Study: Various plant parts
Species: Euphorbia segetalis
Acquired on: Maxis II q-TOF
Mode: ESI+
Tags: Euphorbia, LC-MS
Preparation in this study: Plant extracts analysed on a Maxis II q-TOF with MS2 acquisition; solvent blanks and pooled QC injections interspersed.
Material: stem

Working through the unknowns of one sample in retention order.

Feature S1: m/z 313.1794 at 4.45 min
119.085 3 C9H11+ (C11H14O3 lost)
121.063 4 C8H9O+ (C12H16O2 lost)
123.043 4 C7H7O2+ (C13H18O lost)
123.079 7 C8H11O+ (C12H14O2 lost)
145.100 3 C11H13+ (C9H12O3 lost)
149.059 3 C9H9O2+ (C11H16O lost)
161.097 4 C11H13O+ (C9H12O2 lost)
163.111 5 C11H15O+ (C9H10O2 lost)
171.079 5 C12H11O+ (C8H14O2 lost)
183.115 3 C14H15+ (C6H10O3 lost)
189.128 3 C13H17O+ (C7H8O2 lost)
191.106 5 C12H15O2+ (C8H10O lost)
193.100 4 C15H13+ (C5H12O3 lost)
195.116 3 C15H15+ (C5H10O3 lost)
197.132 3 C15H17+ (C5H8O3 lost)
207.115 9 C16H15+ (C4H10O3 lost)
209.130 4 C16H17+ (C4H8O3 lost)
211.108 4
212.121 4
225.126 9 C16H17O+ (C4H8O2 lost)
239.177 4 C18H23+ (C2H2O3 lost)
253.122 5 C17H17O2+ (C3H8O lost)
267.172 12 C19H23O+ (CH2O2 lost)
277.159 7 C20H21O+ (2 H2O lost)
285.182 7 C19H25O2+ (CO lost)
295.168 26 C20H23O2+ (H2O lost)
296.172 5
313.178 100 precursor
-> Best ion formula, uncertain: C20H25O3+. A better scan would help confirm this. Estimated probability 0.87.

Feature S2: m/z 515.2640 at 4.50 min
107.049 25 C7H7O+
149.096 53 C10H13O+
173.094 22 C12H13O+
175.074 12 C11H11O2+
221.133 12 C17H17+
223.147 20 C17H19+
227.107 16 C15H15O2+
251.142 19 C18H19O+
255.138 14 C17H19O2+
255.173 12 C18H23O+
263.141 39 C19H19O+
265.158 60 C19H21O+
267.173 44 C19H23O+
277.156 17 C20H21O+
283.171 49 C19H23O2+
285.182 18 C19H25O2+
293.152 75 C20H21O2+
294.155 17
295.168 100 C20H23O2+
296.171 17
311.162 39 C20H23O3+
313.177 89 C20H25O3+
314.180 24
325.178 12 C21H25O3+ (C8H14O5 lost)
381.206 24 C24H29O4+ (C5H10O4 lost)
443.256 12
461.267 13
515.261 30 precursor
-> Best ion formula, uncertain: C29H39O8+. A better scan would help confirm this. Estimated probability 0.79.

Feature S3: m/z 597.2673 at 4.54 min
173.096 4 C12H13O+
221.133 2 C17H17+
223.143 2
235.146 3
263.142 10
265.156 3
281.150 4
283.168 4
293.150 10
294.155 4
311.163 5
375.165 2
393.168 4
453.190 2
473.252 2
474.256 2
477.227 5
494.223 2
495.235 33
496.240 9
523.233 4
537.246 47
538.251 14
539.251 3
555.253 33 C29H40NaO9+ (C2H2O lost)
556.256 10
557.254 3
597.268 100
-> Ion C31H42NaO10+, likely [M+Na]+ of C31H42O10; structure open. Estimated probability 0.82.

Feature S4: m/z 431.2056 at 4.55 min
125.059 33 C7H9O2+
133.100 24 C10H13+
137.100 20
149.096 22 C10H13O+
159.115 23 C12H15+
167.066 21
171.113 19
187.113 22 C13H15O+
204.146 22
209.128 20
213.127 18 C15H17O+
227.146 19
231.101 77 C14H15O3+
237.123 28
241.120 21 C16H17O2+ (C8H14O5 lost)
245.150 18
255.135 19 C17H19O2+ (C7H12O5 lost)
265.156 26 C19H21O+ (C5H10O6 lost)
283.166 99 C19H23O2+ (C5H8O5 lost)
291.127 75
293.155 32 C20H21O2+ (C4H10O5 lost)
301.180 41 C19H25O3+ (C5H6O4 lost)
311.164 100 C20H23O3+ (C4H8O4 lost)
312.175 22
329.170 66
330.182 24
371.192 23
431.202 94 precursor
-> Best ion formula, uncertain: C24H31O7+. Estimated probability 0.85.

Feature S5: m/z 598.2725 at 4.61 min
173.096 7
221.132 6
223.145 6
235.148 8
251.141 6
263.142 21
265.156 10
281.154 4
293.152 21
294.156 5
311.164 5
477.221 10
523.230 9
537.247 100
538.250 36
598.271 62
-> Formula candidates: C25H44NO15+ (score 0.09, explains 97%).

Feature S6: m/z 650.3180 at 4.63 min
83.051 100
84.055 8
124.039 13
159.080 5 C11H11O+
187.075 6 C12H11O2+
235.147 5 C18H19+
237.163 8 C18H21+
263.141 16 C19H19O+
265.158 37 C19H21O+
266.162 8
275.142 5 C20H19O+
283.169 40 C19H23O2+
284.171 7
293.153 40 C20H21O2+
301.179 9 C19H25O3+
311.163 34 C20H23O3+
312.166 7
325.179 7 C21H25O3+
343.189 11 C21H27O4+
353.174 5 C22H25O4+
365.208 7 C24H29O3+
393.204 10 C25H29O4+
411.213 5 C25H31O5+
453.227 10 C27H33O6+ (C6H15NO6 lost)
513.248 44 C29H37O8+ (C4H11NO4 lost)
514.249 14
573.270 15 C31H41O10+ (C2H7NO2 lost)
574.271 6
-> Ion C33H48NO12+, likely [M+NH4]+ of C33H44O12; structure open. Estimated probability 0.93.

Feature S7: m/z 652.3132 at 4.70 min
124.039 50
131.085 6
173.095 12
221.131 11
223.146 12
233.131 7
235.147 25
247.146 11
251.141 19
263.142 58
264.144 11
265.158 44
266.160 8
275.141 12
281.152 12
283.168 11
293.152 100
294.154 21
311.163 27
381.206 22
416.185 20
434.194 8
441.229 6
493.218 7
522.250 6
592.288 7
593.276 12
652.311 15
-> Formula candidates: C36H46NO10+ (score 0.09, explains 100%).

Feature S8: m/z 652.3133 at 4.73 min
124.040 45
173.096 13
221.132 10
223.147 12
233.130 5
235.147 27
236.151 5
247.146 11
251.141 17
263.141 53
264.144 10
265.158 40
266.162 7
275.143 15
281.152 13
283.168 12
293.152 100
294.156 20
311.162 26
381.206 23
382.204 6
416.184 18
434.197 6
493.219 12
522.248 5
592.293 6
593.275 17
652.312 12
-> Formula candidates: C36H46NO10+ (score 0.10, explains 100%).

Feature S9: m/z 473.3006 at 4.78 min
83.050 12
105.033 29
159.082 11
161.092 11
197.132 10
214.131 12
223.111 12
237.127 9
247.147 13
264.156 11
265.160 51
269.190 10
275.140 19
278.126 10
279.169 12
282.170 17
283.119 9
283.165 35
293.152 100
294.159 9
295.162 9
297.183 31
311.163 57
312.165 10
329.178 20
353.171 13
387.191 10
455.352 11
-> Formula candidates: C27H41N2O5+ (score 0.37, explains 85%).

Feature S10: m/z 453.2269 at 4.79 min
83.050 23 C5H7O+
84.053 9
105.033 59 C7H5O+
149.092 9
205.120 7 C13H17O2+
207.117 9 C16H15+
247.149 18 C19H19+
265.158 100 C19H21O+ (C8H12O5 lost)
266.142 22
266.156 21
267.165 9
269.120 7 C17H17O3+ (C10H16O3 lost)
271.167 8 C18H23O2+ (C9H10O4 lost)
275.141 25 C20H19O+ (C7H14O5 lost)
278.130 8
283.168 13 C19H23O2+ (C8H10O4 lost)
285.184 23 C19H25O2+ (C8H8O4 lost)
293.154 59 C20H21O2+ (C7H12O4 lost)
294.156 17
295.159 8
311.164 18 C20H23O3+ (C7H10O3 lost)
312.169 14
313.175 24
331.187 30 C20H27O4+ (C7H6O2 lost)
365.209 8 C24H29O3+ (C3H4O3 lost)
375.194 16 C25H27O3+ (C2H6O3 lost)
393.203 22 C25H29O4+ (C2H4O2 lost)
453.222 70 precursor
-> Best ion formula, uncertain: C27H33O6+. Estimated probability 0.58.

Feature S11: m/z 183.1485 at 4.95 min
72.084 47
156.138 100 C9H18NO+ (HCN lost)
157.140 9
183.148 42 precursor
-> Ion C10H19N2O+, likely [M+H]+ of C10H18N2O; structure open. A better scan would help confirm this. Estimated probability 0.92.

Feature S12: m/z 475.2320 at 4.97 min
137.095 13 C9H13O+
149.096 13 C10H13O+
161.095 23 C11H13O+
191.108 14 C12H15O2+
211.149 17 C16H19+
225.164 14 C17H21+
227.142 20 C16H19O+
241.161 22 C17H21O+
249.163 15 C19H21+
253.163 13 C11H25O6+
255.143 25 C10H23O7+
263.124 15
267.173 37 C19H23O+
279.172 16 C20H23O+ (C6H12O7 lost)
285.188 13
287.157 13
295.168 52 C20H23O2+ (C6H12O6 lost)
297.183 100 C20H25O2+ (C6H10O6 lost)
298.187 14
313.176 66 C20H25O3+ (C6H10O5 lost)
314.183 12
315.195 40 C20H27O3+ (C6H8O5 lost)
355.189 13 C22H27O4+ (C4H8O4 lost)
357.205 18 C22H29O4+ (C4H6O4 lost)
358.206 13
373.198 25 C22H29O5+ (C4H6O3 lost)
415.210 13 C24H31O6+ (C2H4O2 lost)
475.232 70 precursor
-> Best ion formula, uncertain: C26H35O8+. Estimated probability 0.60.

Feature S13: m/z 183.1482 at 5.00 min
72.084 50
113.965 4
156.138 100 C9H18NO+ (HCN lost)
157.146 9
183.146 36
-> Ion C10H19N2O+, likely [M+H]+ of C10H18N2O; structure open. A better scan would help confirm this. Estimated probability 0.92.
Chance of each structure: N-(1-cyano-2-methylpropyl)-3-methylbutanamide, CC(C)CC(=O)NC(C#N)C(C)C as [M+H]+ (7%) | Valrocemide, CCCC(CCC)C(=O)NCC(N)=O as [M+H-H2O]+ (4%) | N-(1-cyano-2-methylpropyl)-2,2-dimethylpropanamide, CC(C)C(C#N)NC(=O)C(C)(C)C as [M+H]+ (3%) | other (86%)

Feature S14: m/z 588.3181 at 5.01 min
83.051 34
195.117 7 C15H15+
197.096 11 C14H13O+
201.091 8 C13H13O2+
209.095 10 C15H13O+
223.111 10 C16H15O+
227.106 16 C15H15O2+
237.163 8 C18H21+
247.147 15 C19H19+
263.142 11 C19H19O+
265.158 40 C19H21O+
266.162 8
275.142 20 C20H19O+
281.152 9 C19H21O2+
283.168 20 C19H23O2+
293.153 99 C20H21O2+
294.156 23
309.148 7 C20H21O3+
311.164 100 C20H23O3+
312.167 21
329.174 7 C20H25O4+
353.174 20 C22H25O4+
393.206 36 C25H29O4+ (C7H17NO5 lost)
394.209 10
411.216 17 C25H31O5+ (C7H15NO4 lost)
453.226 10 C27H33O6+ (C5H13NO3 lost)
511.269 11 C30H39O7+ (C2H7NO2 lost)
553.279 10 C32H41O8+ (H2O + NH3 lost)
-> Best ion formula, uncertain: C32H46NO9+. Another ion of the same compound would help confirm this. Estimated probability 0.89.

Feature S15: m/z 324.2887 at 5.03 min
81.072 6
83.087 2 C6H11+
95.088 4
109.101 9 C8H13+
119.089 4
123.116 4 C9H15+
124.123 2
133.099 4 C10H13+ (C10H25NO2 lost)
135.115 2 C10H15+ (C10H23NO2 lost)
137.136 2
147.116 4 C11H15+ (C9H23NO2 lost)
151.150 5
161.131 6 C12H17+ (C8H21NO2 lost)
163.145 3
165.165 2 C12H21+ (C8H17NO2 lost)
175.147 2 C13H19+ (C7H19NO2 lost)
226.178 2 C13H24NO2+ (C7H14 lost)
243.219 2
243.227 2
245.227 9 C18H29+ (C2H9NO2 lost)
246.220 2 C17H28N+ (C3H10O2 lost)
263.240 10
306.277 11 C20H36NO+ (H2O lost)
307.201 2
307.264 19 C20H35O2+ (NH3 lost)
308.264 3
308.274 4
324.288 100 precursor
-> Ion C20H38NO2+, likely [M+H]+ of C20H37NO2; structure open. Estimated probability 0.90.

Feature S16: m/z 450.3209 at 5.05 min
133.086 13
151.096 7 C6H15O4+
173.132 64 C13H17+
174.137 8
255.210 100 C19H27+ (C7H17NO5 lost)
256.215 25
327.230 36
328.235 8
433.294 49 C26H41O5+ (NH3 lost)
434.297 16
450.318 7 precursor
-> Tentatively CC(C)c1ccc2c(c1)CCC1C(C)(C(=O)OCCOCCOCCO)CCCC21C (C26H40O5, [M+NH4]+). Estimated probability 0.64.
Chance of each structure for C26H40O5 [M+NH4]+: CC(C)c1ccc2c(c1)CCC1C(C)(C(=O)OCCOCCOCCO)CCCC21C (64%) | other (36%)

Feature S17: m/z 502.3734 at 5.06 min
89.063 13
121.066 4 C8H9O+
133.085 30
165.090 10 C10H13O2+
177.111 15
291.229 14
359.207 51 C18H31O7+ (C9H21N lost)
360.208 11
485.347 100 C27H49O7+ (NH3 lost)
486.351 31
487.350 6
502.373 92 precursor
-> Ion C27H52NO7+, likely [M+NH4]+ of C27H48O7; structure open. Class: Benzene and substituted derivatives. Estimated probability 0.87.
Chance of each structure for C27H48O7 [M+NH4]+: CCCCCCC(C)(C)c1ccc(OCCOCCOCCOCCOCCOCCO)cc1 (13%) | CCCCCCCCCc1ccc(OCCOCCOCCOCCOCCOCCO)cc1 (12%) | other (75%)

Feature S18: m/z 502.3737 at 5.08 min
89.061 14
121.065 7 C8H9O+
133.085 28
165.091 10 C10H13O2+
177.111 20
209.120 6
271.150 4
291.232 17
335.258 5
359.205 54 C18H31O7+ (C9H21N lost)
360.209 8
485.347 100 C27H49O7+ (NH3 lost)
486.350 34
502.373 85 precursor
-> Ion C27H52NO7+, likely [M+NH4]+ of C27H48O7; structure open. Estimated probability 0.88.
Chance of each structure for C27H48O7 [M+NH4]+: CCCCCCC(C)(C)c1ccc(OCCOCCOCCOCCOCCOCCO)cc1 (13%) | CCCCCCCCCc1ccc(OCCOCCOCCOCCOCCOCCO)cc1 (12%) | other (75%)

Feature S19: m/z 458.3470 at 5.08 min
85.101 5 C6H13+
89.060 10
121.065 9 C8H9O+
133.086 25
165.090 13 C10H13O2+
177.113 8
209.116 9 C12H17O3+
227.127 6 C12H19O4+
291.232 7
315.180 100 C16H27O6+ (C9H21N lost)
316.182 23
441.320 90 C25H45O6+ (NH3 lost)
442.322 34
456.278 20
458.348 43 precursor
-> Tentatively CCCCCCC(C)(C)c1ccc(OCCOCCOCCOCCOCCO)cc1 or a related isomer (C25H44O6, [M+NH4]+). Class: Benzene and substituted derivatives. Estimated probability 0.52.
Chance of each structure for C25H44O6 [M+NH4]+: CCCCCCC(C)(C)c1ccc(OCCOCCOCCOCCOCCO)cc1 (30%) | CCCCCCCCCc1ccc(OCCOCCOCCOCCOCCO)cc1 (6%) | CCC(C)CCC(CC)c1ccc(OCCOCCOCCOCCOCCO)cc1 (4%) | CCCCCC(C)(CC)c1ccc(OCCOCCOCCOCCOCCO)cc1 (4%) | other (56%)
